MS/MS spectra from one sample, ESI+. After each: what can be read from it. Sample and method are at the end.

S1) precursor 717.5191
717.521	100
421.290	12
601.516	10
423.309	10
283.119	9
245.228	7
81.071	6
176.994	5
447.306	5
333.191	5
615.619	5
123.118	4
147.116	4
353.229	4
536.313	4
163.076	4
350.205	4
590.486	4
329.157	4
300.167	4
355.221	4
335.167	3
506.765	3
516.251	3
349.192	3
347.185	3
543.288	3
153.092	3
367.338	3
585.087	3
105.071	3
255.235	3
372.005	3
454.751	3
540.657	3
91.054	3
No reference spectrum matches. Formula: undetermined. Retention 785 s. Collision energy 15.

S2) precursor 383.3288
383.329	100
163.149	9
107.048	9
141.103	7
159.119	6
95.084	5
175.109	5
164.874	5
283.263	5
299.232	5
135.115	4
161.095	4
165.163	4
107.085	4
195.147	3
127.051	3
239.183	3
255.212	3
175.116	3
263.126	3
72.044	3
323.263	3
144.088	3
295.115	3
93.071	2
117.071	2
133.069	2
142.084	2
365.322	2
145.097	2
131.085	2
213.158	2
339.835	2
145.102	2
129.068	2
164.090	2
The ion is C27H43O+. This scan alone may not settle the call. Retention 789 s. Collision energy 15.

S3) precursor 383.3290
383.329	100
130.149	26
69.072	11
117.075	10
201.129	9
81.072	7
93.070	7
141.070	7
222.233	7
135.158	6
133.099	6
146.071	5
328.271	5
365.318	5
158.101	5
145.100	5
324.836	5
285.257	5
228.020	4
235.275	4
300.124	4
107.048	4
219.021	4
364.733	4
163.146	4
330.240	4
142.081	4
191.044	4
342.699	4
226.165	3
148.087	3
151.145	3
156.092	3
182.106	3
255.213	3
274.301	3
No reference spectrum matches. Formula: undetermined. Mass differences fit H2O to 365.318. Retention 790 s. Collision energy 15.

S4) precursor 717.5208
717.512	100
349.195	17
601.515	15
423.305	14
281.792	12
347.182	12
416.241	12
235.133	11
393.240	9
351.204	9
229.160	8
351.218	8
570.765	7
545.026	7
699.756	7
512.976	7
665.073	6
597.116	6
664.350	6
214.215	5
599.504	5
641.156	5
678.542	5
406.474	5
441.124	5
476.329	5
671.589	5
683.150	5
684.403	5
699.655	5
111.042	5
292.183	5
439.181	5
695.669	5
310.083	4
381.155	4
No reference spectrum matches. Candidate ion formulas, none certain: C44H74ClO5+ (score 0.09, explains 60%). Retention 788 s. Collision energy 15.

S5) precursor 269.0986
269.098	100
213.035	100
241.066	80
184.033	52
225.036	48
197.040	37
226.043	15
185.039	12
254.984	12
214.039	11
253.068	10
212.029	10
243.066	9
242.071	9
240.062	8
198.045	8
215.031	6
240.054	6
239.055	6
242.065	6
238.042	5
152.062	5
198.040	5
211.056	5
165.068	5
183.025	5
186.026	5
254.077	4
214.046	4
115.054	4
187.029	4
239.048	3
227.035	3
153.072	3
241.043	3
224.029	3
Tentatively 2,4-Diethyl-thioxanthen-9-one, CCc1cc(CC)c2sc3ccccc3c(=O)c2c1 (C17H16OS, [M+H]+). Class: Benzothiophenes. This scan alone may not settle the call. Confidence 0.59. Retention 788 s. Collision energy 15.
Possible structures for C17H16OS [M+H]+ (probability): 2,4-Diethyl-thioxanthen-9-one, CCc1cc(CC)c2sc3ccccc3c(=O)c2c1, p=59%; 1,2-diethylthioxanthen-9-one, CCc1ccc2sc3ccccc3c(=O)c2c1CC, p=3%; something else, p=38%
Assigned peaks: 115.054: C9H7+; 165.068: C13H9+; 183.025: C12H7S+ (loss of C5H10O); 185.039: C12H9S+ (loss of C5H8O); 197.040: C13H9S+ (loss of C4H8O); 211.056: C14H11S+ (loss of C3H6O); 213.035: C13H9OS+ (loss of C4H8); 225.036: C14H9OS+ (loss of C3H8); 241.066: C15H13OS+ (loss of C2H4); 253.068: C16H13OS+ (loss of CH4); 269.098: precursor

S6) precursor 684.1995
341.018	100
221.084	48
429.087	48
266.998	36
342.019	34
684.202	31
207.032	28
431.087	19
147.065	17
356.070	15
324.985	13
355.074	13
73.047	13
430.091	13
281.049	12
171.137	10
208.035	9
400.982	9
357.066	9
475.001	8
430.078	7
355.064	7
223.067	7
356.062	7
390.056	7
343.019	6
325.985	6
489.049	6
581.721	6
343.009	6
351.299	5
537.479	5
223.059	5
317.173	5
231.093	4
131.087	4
Reads as siloxane background ion. Confidence 0.95. Retention 788 s. Collision energy 15.

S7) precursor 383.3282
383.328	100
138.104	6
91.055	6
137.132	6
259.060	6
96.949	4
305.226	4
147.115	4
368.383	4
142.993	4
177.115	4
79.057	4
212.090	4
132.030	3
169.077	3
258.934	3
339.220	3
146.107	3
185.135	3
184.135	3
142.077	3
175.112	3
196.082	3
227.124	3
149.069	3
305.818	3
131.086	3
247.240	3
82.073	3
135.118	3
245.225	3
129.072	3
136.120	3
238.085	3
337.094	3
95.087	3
The ion is C27H43O+. This scan alone may not settle the call. Retention 784 s. Collision energy 15.

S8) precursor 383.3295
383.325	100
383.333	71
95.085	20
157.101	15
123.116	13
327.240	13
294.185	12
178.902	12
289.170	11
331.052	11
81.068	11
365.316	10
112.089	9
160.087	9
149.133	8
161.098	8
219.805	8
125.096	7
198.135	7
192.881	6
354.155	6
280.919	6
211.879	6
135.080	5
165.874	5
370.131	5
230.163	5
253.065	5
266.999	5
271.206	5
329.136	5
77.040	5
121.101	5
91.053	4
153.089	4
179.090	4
The ion is C27H43O+. This scan alone may not settle the call. Retention 786 s. Collision energy 15.

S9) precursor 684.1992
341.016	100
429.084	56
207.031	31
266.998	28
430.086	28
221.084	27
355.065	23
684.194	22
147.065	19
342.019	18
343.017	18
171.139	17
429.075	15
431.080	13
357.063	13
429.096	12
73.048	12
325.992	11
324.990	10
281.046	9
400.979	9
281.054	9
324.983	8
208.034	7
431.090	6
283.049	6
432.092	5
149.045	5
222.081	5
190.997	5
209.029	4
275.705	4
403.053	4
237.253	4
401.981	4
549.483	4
Reads as siloxane background ion. Confidence 0.95. Retention 786 s. Collision energy 15.

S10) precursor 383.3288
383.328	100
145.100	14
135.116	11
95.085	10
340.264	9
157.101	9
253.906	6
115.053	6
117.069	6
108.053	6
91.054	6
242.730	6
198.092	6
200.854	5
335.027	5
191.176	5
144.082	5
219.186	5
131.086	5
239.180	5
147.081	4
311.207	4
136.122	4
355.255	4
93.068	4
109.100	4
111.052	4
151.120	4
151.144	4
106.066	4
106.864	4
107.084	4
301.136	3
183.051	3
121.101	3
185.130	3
The ion is C27H43O+. This scan alone may not settle the call. Retention 788 s. Collision energy 15.

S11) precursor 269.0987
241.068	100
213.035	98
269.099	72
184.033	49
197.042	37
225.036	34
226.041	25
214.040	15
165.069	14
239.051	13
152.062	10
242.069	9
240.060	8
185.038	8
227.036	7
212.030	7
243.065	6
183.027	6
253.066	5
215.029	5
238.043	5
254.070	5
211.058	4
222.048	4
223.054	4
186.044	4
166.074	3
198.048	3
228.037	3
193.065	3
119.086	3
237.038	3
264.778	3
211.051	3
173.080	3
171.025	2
Likely 2,4-Diethyl-thioxanthen-9-one, CCc1cc(CC)c2sc3ccccc3c(=O)c2c1 (C17H16OS, [M+H]+). This scan alone may not settle the call. Confidence 0.74. Retention 784 s. Collision energy 15.
Possible structures for C17H16OS [M+H]+ (probability): 2,4-Diethyl-thioxanthen-9-one, CCc1cc(CC)c2sc3ccccc3c(=O)c2c1, p=74%; something else, p=26%
Assigned peaks: 165.069: C13H9+; 183.027: C12H7S+ (loss of C5H10O); 197.042: C13H9S+ (loss of C4H8O); 211.058: C14H11S+ (loss of C3H6O); 213.035: C13H9OS+ (loss of C4H8); 225.036: C14H9OS+ (loss of C3H8); 239.051: C15H11OS+ (loss of C2H6); 241.068: C15H13OS+ (loss of C2H4); 253.066: C16H13OS+ (loss of CH4); 269.099: precursor

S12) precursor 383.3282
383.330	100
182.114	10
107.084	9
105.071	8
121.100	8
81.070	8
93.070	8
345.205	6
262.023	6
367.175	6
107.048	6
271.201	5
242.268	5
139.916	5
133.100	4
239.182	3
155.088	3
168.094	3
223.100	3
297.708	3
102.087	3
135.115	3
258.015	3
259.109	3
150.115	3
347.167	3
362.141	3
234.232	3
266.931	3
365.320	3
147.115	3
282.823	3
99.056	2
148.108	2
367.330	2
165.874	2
The ion is C27H43O+. This scan alone may not settle the call. Retention 785 s. Collision energy 15.

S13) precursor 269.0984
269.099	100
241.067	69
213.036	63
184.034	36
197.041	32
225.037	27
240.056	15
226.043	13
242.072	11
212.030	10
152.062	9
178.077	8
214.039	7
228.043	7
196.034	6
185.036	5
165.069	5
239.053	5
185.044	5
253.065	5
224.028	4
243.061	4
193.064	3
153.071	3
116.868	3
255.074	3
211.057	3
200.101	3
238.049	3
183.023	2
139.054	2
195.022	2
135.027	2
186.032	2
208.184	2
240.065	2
Tentatively 2,4-Diethyl-thioxanthen-9-one, CCc1cc(CC)c2sc3ccccc3c(=O)c2c1 (C17H16OS, [M+H]+). Class: Benzothiophenes. This scan alone may not settle the call. Confidence 0.59. Retention 790 s. Collision energy 15.
Possible structures for C17H16OS [M+H]+ (probability): 2,4-Diethyl-thioxanthen-9-one, CCc1cc(CC)c2sc3ccccc3c(=O)c2c1, p=59%; 1,2-diethylthioxanthen-9-one, CCc1ccc2sc3ccccc3c(=O)c2c1CC, p=3%; something else, p=38%
Assigned peaks: 165.069: C13H9+; 193.064: C14H9O+ (loss of C3H8S); 197.041: C13H9S+ (loss of C4H8O); 213.036: C13H9OS+ (loss of C4H8); 225.037: C14H9OS+ (loss of C3H8); 239.053: C15H11OS+ (loss of C2H6); 241.067: C15H13OS+ (loss of C2H4); 253.065: C16H13OS+ (loss of CH4); 269.099: precursor

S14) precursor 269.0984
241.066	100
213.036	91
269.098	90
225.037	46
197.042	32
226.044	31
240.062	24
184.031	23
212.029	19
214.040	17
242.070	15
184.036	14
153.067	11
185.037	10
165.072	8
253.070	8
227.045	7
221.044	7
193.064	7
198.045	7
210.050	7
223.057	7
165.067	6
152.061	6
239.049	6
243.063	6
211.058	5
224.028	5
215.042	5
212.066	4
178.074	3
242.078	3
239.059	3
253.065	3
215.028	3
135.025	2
Tentatively 2,4-Diethyl-thioxanthen-9-one, CCc1cc(CC)c2sc3ccccc3c(=O)c2c1 (C17H16OS, [M+H]+). Class: Benzothiophenes. This scan alone may not settle the call. Confidence 0.54. Retention 786 s. Collision energy 15.
Possible structures for C17H16OS [M+H]+ (probability): 2,4-Diethyl-thioxanthen-9-one, CCc1cc(CC)c2sc3ccccc3c(=O)c2c1, p=54%; 1,2-diethylthioxanthen-9-one, CCc1ccc2sc3ccccc3c(=O)c2c1CC, p=4%; something else, p=42%
Assigned peaks: 153.067: C12H9+; 165.072: C10H13S+; 193.064: C14H9O+ (loss of C3H8S); 197.042: C13H9S+ (loss of C4H8O); 211.058: C14H11S+ (loss of C3H6O); 213.036: C13H9OS+ (loss of C4H8); 221.044: C15H9S+ (loss of C2H8O); 223.057: C15H11S+ (loss of C2H6O); 225.037: C14H9OS+ (loss of C3H8); 239.049: C15H11OS+ (loss of C2H6); 241.066: C15H13OS+ (loss of C2H4); 269.098: precursor

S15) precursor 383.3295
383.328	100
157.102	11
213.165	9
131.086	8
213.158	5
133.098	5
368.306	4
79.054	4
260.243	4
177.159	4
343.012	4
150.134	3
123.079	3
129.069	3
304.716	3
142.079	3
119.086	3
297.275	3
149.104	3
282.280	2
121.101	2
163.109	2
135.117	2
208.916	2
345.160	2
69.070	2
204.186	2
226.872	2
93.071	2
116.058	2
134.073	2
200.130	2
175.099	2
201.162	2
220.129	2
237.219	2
The ion is C27H43O+. This scan alone may not settle the call. Retention 787 s. Collision energy 15.

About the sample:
MS platform: Waters SYNAPT G2-S
